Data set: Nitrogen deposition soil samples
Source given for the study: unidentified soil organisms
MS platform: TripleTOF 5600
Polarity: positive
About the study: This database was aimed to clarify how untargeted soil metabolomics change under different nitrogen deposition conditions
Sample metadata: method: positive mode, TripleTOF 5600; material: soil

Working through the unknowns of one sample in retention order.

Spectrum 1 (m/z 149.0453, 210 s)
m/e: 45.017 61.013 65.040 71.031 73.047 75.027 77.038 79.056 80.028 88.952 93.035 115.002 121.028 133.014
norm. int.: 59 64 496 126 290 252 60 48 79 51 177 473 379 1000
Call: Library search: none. No confident formula. By mass alone: 65.040 C5H5+.

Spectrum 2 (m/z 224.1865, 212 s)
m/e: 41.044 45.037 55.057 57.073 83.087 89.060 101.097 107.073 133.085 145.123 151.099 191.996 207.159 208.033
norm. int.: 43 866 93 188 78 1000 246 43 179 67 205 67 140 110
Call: [M+NH4]+ of C10H22O4, probably Triethylene glycol monobutyl ether, CCCCOCCOCCOCCO. Some main peaks are unassigned, so the spectrum may be mixed.

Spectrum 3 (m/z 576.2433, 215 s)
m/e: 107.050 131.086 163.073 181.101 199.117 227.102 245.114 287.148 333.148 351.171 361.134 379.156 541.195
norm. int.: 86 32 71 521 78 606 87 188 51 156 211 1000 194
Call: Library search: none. Candidate ion formulas, none certain: C27H39NNaO11+ (100% of fragment height).

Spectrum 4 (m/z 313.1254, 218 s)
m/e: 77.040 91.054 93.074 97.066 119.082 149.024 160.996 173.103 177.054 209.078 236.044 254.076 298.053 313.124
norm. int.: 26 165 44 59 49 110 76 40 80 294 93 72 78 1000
assignment: [C6H5+] [C7H7+] - [C6H9O+] - [C8H5O3+] - - - [C9H14NaO4+] - - - [C13H22NaO7+ precursor]
Call: Likely formula C13H22O7 ([M+Na]+, ion C13H22NaO7+). A better scan would help confirm this. (p = 0.84).
Chance of each structure for C13H22O7 [M+Na]+: COC(=O)CC(C)OC(=O)CC(C)OC(=O)CC(C)O: 0.19 | none of these: 0.81

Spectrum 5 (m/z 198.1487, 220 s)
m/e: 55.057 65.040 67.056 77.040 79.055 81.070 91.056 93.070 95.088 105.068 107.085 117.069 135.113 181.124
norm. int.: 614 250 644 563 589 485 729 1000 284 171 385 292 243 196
assignment: - [C5H5+] - [C6H5+] [C6H7+] [C6H9+] [C7H7+] [C7H9+] - - [C8H11+ (loss of C3H9NO2)] - - [C11H17O2+ (loss of NH3)]
Call: Likely formula C11H19NO2 ([M+H]+, ion C11H20NO2+). (p = 0.82)

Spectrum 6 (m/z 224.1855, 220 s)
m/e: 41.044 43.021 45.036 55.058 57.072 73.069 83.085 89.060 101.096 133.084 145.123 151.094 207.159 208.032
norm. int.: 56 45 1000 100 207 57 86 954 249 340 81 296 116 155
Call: Ion formula C10H26NO4+; adduct and structure open. Some main peaks are unassigned, so the spectrum may be mixed.

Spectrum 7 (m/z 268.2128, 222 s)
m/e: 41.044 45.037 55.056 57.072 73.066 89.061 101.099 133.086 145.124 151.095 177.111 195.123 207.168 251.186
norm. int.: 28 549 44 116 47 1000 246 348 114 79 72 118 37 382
assignment: - - [C4H7+] - [C4H9O+ from *OCCCC] [C4H9O2+ from *CCOCCO] - [C6H13O3+ from *CCOCCOCCO] [C8H17O2+ from *CCOCCOCCCC] - - [C8H19O5+ from *OCCOCCOCCOCCO] - [C12H27O5+ (loss of NH3)]
Call: [M+NH4]+ of C12H26O5, probably Tetraethyleneglycol monobutyl ether, CCCCOCCOCCOCCOCCO. Likely class: Organooxygen compounds. (p = 0.89).
Chance of each structure for C12H26O5 [M+NH4]+: Tetraethyleneglycol monobutyl ether, CCCCOCCOCCOCCOCCO: 0.89 | none of these: 0.11

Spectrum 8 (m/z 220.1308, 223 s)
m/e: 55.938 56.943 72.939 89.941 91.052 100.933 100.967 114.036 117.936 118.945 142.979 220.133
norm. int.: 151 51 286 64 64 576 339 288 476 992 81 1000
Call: Ion formula C11H19NNaO2+; adduct and structure open. Another ion of the same compound would help confirm this. Some main peaks are unassigned, so the spectrum may be mixed.

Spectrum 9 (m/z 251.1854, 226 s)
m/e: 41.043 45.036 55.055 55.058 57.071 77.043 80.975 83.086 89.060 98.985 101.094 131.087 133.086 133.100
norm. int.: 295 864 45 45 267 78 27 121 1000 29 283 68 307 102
assignment: - - [C4H7+] - [C4H9+] - - [C6H11+] [C4H9O2+] - - [C10H11+] [C6H13O3+] [C10H13+]
Call: [M+H]+ of C12H26O5; a weak lead is Tetraethyleneglycol monobutyl ether, CCCCOCCOCCOCCOCCO or something close to it. Likely class: Organooxygen compounds. (p = 0.57).
Chance of each structure for C12H26O5 [M+H]+: Tetraethyleneglycol monobutyl ether, CCCCOCCOCCOCCOCCO: 0.36 | none of these: 0.64

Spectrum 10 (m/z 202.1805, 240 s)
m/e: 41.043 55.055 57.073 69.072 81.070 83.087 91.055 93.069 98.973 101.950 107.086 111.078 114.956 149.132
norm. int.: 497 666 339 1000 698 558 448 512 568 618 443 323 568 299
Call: Ion formula C11H24NO2+; adduct and structure open. A better scan would help confirm this. Some main peaks are unassigned, so the spectrum may be mixed.

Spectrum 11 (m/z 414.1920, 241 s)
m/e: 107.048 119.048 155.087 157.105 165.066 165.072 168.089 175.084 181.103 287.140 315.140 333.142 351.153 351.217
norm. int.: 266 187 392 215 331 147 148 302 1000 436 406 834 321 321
assignment: [C7H7O+] [C8H7O+] [C12H11+] - - [C13H9+] - - [C14H13+] - [C22H19O2+ (loss of CH9NO4)] - - -
Call: Ion formula C23H28NO6+; adduct and structure open. A better scan would help confirm this. (p = 0.98)

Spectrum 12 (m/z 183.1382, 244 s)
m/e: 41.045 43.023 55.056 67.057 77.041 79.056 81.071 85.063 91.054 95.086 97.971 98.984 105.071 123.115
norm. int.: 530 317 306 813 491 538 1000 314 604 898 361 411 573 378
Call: Ion formula C11H19O2+; adduct and structure open. Another ion of the same compound would help confirm this. Some main peaks are unassigned, so the spectrum may be mixed.

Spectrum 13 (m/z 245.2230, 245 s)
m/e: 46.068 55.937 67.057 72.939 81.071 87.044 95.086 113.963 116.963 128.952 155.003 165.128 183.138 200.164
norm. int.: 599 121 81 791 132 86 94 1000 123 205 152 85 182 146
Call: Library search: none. No confident formula. Losses from the precursor: C2H7N to 200.164. By mass alone: 95.086 C7H11+, 87.044 C4H7O2+, 81.071 C6H9+.

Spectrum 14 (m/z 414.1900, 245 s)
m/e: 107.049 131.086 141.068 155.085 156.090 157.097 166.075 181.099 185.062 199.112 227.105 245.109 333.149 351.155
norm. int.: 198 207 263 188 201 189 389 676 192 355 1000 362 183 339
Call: Best ion formula, uncertain: C23H28NO6+. A better scan would help confirm this.

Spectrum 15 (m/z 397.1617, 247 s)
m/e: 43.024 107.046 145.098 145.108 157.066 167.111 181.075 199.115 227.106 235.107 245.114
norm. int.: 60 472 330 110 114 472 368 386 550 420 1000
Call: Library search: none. No confident formula. Losses from the precursor: C6H10O5 to 235.107. By mass alone: 145.108 C5H13N4O+.

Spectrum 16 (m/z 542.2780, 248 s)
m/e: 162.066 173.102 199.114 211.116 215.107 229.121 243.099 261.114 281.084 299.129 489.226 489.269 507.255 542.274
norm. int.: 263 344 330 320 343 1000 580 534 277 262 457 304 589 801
assignment: - - [C14H15O+] [C8H19O6+] [C14H15O2+] [C15H17O2+] - [C15H17O4+] - [C18H19O4+] [C30H33O6+ (loss of 2 H2O + NH3)] - - [C30H40NO8+ precursor]
Call: Ion formula C30H40NO8+; adduct and structure open. A better scan would help confirm this. (p = 0.97)

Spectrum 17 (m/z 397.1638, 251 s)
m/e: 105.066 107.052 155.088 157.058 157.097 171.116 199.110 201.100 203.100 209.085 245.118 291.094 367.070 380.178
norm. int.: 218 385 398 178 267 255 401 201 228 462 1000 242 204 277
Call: Ion formula C23H25O6+; adduct and structure open. A better scan would help confirm this. Some main peaks are unassigned, so the spectrum may be mixed.

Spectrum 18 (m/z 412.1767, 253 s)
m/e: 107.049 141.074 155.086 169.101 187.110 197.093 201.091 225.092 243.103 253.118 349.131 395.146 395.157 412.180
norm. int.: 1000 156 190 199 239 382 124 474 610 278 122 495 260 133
assignment: [C7H7O+] - [C12H11+] [C13H13+] [C13H15O+] - [C13H13O2+] [C15H13O2+] [C15H15O3+] - - - - [C23H26NO6+ precursor]
Call: Best ion formula, uncertain: C23H26NO6+. (p = 0.81)

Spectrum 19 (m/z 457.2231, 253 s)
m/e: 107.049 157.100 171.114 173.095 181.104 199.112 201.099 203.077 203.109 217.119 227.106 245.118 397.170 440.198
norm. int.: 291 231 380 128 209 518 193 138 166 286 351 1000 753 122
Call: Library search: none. No confident formula. Losses from the precursor: NH3 to 440.198.

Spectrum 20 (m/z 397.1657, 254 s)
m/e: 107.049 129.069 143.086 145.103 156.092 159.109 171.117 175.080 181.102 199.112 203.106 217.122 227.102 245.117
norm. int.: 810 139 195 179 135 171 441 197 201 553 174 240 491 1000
assignment: [C7H7O+] [C10H9+] [C11H11+] [C11H13+] - - [C13H15+] - [C14H13+] [C14H15O+] [C13H15O2+] [C14H17O2+] - [C15H17O3+]
Call: Likely formula C23H24O6 ([M+H]+, ion C23H25O6+). Likely class: Prenol lipids. (p = 0.82).
Chance of each structure for C23H24O6 [M+H]+: C=C1CC(OC(=O)Cc2ccc(O)cc2)C2C(=C)C(=O)OC2C2C(C)C(=O)CC12: 0.11 | none of these: 0.89

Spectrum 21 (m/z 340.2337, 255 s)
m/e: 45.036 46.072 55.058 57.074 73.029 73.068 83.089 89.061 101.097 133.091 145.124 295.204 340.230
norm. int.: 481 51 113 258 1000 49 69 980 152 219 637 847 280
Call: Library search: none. No confident formula. By mass alone: 145.124 C8H17O2+, 89.061 C4H9O2+, 73.029 C3H5O2+. Often a marker: 89.061 (polyethylene glycol unit); isomers are possible.

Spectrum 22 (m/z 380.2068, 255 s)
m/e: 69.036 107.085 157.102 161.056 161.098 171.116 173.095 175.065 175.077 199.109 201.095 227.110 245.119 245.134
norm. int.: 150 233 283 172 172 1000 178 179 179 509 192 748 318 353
assignment: - [C8H11+] [C12H13+] - [C11H13O+] [C13H15+] [C12H13O+] - [C11H11O2+] - - - [C15H17O3+] [C19H17+]
Call: Likely formula C20H26O6 ([M+NH4]+, ion C20H30NO6+). Likely class: Prenol lipids. (p = 0.72).
Chance of each structure for C20H26O6 [M+NH4]+: C=C1CC(OC(=O)CC(C)(C)O)C2C(=C)C(=O)OC2C2C(=C)C(O)CC12: 0.14 | Annuolide h, C=C1C(=O)OC2C1C(OC(=O)C(C)=CC)CC(C)(O)C1C(O)C=C(C)C21: 0.10 | C=C1C(=O)OC2C=C(C)C(O)CC=C(CO)CC(OC(=O)C(C)=CC)C12: 0.07 | C=C1C(=O)OC2C=C(C)C(O)CC(O)C(C)=CC(OC(=O)C(C)=CC)C12: 0.05 | none of these: 0.64

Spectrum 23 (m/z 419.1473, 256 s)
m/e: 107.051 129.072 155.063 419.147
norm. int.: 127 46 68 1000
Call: Ion formula C23H24NaO6+; adduct and structure open. Another ion of the same compound would help confirm this.

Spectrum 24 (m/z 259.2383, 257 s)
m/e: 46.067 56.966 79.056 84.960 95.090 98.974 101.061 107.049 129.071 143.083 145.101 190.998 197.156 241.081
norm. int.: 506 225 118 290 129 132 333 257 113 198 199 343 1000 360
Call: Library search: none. No confident formula.

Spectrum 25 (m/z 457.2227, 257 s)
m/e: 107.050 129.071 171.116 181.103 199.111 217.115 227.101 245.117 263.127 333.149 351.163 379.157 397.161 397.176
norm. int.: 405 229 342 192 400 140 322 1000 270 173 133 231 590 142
assignment: [C7H7O+] [C10H9+] [C13H15+] [C14H13+] [C14H15O+] - - [C15H17O3+] [C15H19O4+] - [C22H23O4+] [C23H23O5+ (loss of C3H10O2)] - -
Call: Best ion formula, uncertain: C26H33O7+. (p = 0.51)

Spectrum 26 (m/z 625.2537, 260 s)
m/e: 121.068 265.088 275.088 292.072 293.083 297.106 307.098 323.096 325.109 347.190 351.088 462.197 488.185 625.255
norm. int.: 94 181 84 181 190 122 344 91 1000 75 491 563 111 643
assignment: - [C17H13O3+] - - [C18H13O4+] [C13H17N2O6+] [C19H15O4+] - [C19H17O5+] - [C20H15O6+] - [C32H26NO4+] [C36H37N2O8+ precursor]
Call: Likely Grossamide or its isomer, COc1cc(C2Oc3c(OC)cc(C=CC(=O)NCCc4ccc(O)cc4)cc3C2C(=O)NCCc2ccc(O)cc2)ccc1O or a close isomer (C36H36N2O8, [M+H]+). Likely class: 2-arylbenzofuran flavonoids. (p = 0.83).
Chance of each structure for C36H36N2O8 [M+H]+: Grossamide or its isomer, COc1cc(C2Oc3c(OC)cc(C=CC(=O)NCCc4ccc(O)cc4)cc3C2C(=O)NCCc2ccc(O)cc2)ccc1O: 0.35 | COc1cc(C=C(C(=O)NCCc2ccc(O)cc2)C(=Cc2ccc(O)c(OC)c2)C(=O)NCCc2ccc(O)cc2)ccc1O: 0.05 | COc1cc(O)cc(C2Oc3c(OC)cc(C=CC(=O)NCCc4ccc(O)cc4)cc3C2C(=O)NCCc2ccc(O)cc2)c1: 0.03 | none of these: 0.57

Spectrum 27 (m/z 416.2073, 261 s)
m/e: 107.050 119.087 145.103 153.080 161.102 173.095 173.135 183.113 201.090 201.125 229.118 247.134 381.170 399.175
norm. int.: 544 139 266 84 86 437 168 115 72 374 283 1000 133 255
assignment: [C7H7O+] [C9H11+] [C11H13+] - - [C12H13O+] - - [C13H13O2+] - - [C15H19O3+] [C23H25O5+ (loss of H2O + NH3)] -
Call: Likely formula C23H26O6 ([M+NH4]+, ion C23H30NO6+). Likely class: Prenol lipids. (p = 0.72)

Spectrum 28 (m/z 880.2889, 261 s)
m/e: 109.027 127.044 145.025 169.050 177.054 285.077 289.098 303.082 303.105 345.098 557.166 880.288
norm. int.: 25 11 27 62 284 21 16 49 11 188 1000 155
assignment: - - - [C8H9O4+] [C10H9O3+] - - - - [C18H17O7+] [C28H29O12+] [C40H50NO21+ precursor]
Call: [M+NH4]+ of C40H46O21; a weak lead is COc1cc(C=CC(=O)OCC2OC(COC(C)=O)(OC3OC(COC(C)=O)C(OC(C)=O)C(O)C3OC(C)=O)C(OC(=O)C=Cc3ccc(O)c(OC)c3)C2O)ccc1O or something close to it. Likely class: Carboxylic acids and derivatives. (p = 0.54).
Chance of each structure for C40H46O21 [M+NH4]+: COc1cc(C=CC(=O)OCC2OC(COC(C)=O)(OC3OC(COC(C)=O)C(OC(C)=O)C(O)C3OC(C)=O)C(OC(=O)C=Cc3ccc(O)c(OC)c3)C2O)ccc1O: 0.54 | COc1cc(C=CC(=O)OCC2OC(COC(C)=O)(OC3OC(COC(C)=O)C(O)C(OC(C)=O)C3OC(C)=O)C(OC(=O)C=Cc3ccc(O)c(OC)c3)C2O)ccc1O: 0.17 | COc1cc(C=CC(=O)OCC2OC(COC(C)=O)(OC3OC(COC(C)=O)C(OC(C)=O)C(OC(C)=O)C3O)C(OC(=O)C=Cc3ccc(O)c(OC)c3)C2O)ccc1O: 0.16 | none of these: 0.13

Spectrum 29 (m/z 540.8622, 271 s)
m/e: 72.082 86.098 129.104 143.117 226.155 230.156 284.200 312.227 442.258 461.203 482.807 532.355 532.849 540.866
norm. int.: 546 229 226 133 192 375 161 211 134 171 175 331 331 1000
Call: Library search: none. No confident formula. By mass alone: 129.104 C6H13N2O+, 86.098 C5H12N+, 72.082 C4H10N+. Often a marker: 86.098 (leucine or isoleucine immonium); isomers are possible.
